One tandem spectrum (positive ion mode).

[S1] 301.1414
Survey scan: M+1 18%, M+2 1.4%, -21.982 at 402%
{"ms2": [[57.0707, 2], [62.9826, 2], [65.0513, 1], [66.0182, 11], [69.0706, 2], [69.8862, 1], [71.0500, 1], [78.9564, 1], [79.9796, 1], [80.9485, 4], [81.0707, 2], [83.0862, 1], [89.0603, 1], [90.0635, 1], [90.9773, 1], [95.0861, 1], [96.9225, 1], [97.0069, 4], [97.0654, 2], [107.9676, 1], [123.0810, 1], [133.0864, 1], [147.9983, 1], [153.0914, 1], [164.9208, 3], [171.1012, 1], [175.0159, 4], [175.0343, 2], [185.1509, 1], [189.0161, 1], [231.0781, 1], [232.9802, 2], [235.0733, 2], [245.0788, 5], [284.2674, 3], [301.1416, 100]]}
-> Ion formula probably C16H22NaO4+. RT 28.0 min. Energy setting: 27.5.

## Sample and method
Sample origin: Homo sapiens
MS platform: Thermo Q Exactive Orbitrap
Run details: method: ACN phase; reversed phase C18; positive mode; treatment: adipogenic differentiation cocktail; extract: ACN phase; material: Adipocyte spheroids; strain: TERT-hWA; time: day 6
Dataset: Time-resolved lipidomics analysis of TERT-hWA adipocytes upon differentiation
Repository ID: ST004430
